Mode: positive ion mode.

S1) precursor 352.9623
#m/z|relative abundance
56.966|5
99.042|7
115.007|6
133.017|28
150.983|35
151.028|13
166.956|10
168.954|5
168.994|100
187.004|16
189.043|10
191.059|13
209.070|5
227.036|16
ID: Probably not a sample metabolite as such: calcium adduct ion, CaC7H9N2O10S+. Confidence 0.51. Observed at 2.6 min.

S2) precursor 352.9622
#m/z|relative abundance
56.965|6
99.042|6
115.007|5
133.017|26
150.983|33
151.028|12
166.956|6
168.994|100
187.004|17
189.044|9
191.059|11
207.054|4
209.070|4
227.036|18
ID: Probably not a sample metabolite as such: calcium adduct ion, CaC7H9N2O10S+. Confidence 0.51. Observed at 2.6 min.

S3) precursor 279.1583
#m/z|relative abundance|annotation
57.071|16|C4H9+
71.086|3|
115.958|11|
117.955|5|
131.930|3|
133.017|3|
133.927|7|
133.968|6|
135.965|3|
149.023|100|C8H5O3+
149.940|4|
150.027|5|
151.938|8|
167.034|5|C8H7O4+
ID: C16H23O4+; most likely C16H22O4 as [M+H]+. No structure assigned. Class: Benzene and substituted derivatives. Confidence 0.90. Observed at 2.6 min.
Chance of each structure for C16H22O4 [M+H]+: Diisobutyl phthalate, CC(C)COC(=O)c1ccccc1C(=O)OCC(C)C: 9% | Octyl hydrogen phthalate, CCCCCCCCOC(=O)c1ccccc1C(=O)O: 8% | Dibutyl phthalate, CCCCOC(=O)c1ccccc1C(=O)OCCCC: 5% | MEHP, CCCCC(CC)COC(=O)c1ccccc1C(=O)O: 4% | other: 74%

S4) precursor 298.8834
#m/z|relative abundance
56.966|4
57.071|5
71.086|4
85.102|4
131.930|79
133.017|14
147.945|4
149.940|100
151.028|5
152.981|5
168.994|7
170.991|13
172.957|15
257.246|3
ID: Reads as inorganic or metal-containing ion. Confidence 0.80. Observed at 2.7 min.

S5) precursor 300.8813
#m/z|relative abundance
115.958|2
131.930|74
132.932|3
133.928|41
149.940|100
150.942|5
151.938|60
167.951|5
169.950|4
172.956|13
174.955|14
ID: Reads as inorganic or metal-containing ion. Confidence 0.80. Observed at 2.8 min.

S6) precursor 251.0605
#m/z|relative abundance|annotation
59.050|3|
98.985|3|
152.047|3|
171.104|6|
237.045|100|C9H9N4O2S+ loss of CH2
251.061|73|C10H11N4O2S+ precursor
ID: Best ion formula, uncertain: C10H11N4O2S+. Confidence 0.56. Observed at 3.8 min.

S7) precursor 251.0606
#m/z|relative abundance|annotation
59.050|3|
98.985|4|
152.047|3|
171.104|6|
237.045|100|C9H9N4O2S+ loss of CH2
251.061|76|C10H11N4O2S+ precursor
ID: Best ion formula, uncertain: C10H11N4O2S+. Confidence 0.56. Observed at 3.8 min.

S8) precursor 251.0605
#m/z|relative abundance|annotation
98.985|3|
171.104|6|
237.045|100|C9H9N4O2S+ loss of CH2
251.061|81|C10H11N4O2S+ precursor
ID: Best ion formula, uncertain: C10H11N4O2S+. Confidence 0.56. Observed at 3.8 min.

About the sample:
Source given for the study: environmental samples
Material: fracking fluid
Method: carbonyl derivatization
Data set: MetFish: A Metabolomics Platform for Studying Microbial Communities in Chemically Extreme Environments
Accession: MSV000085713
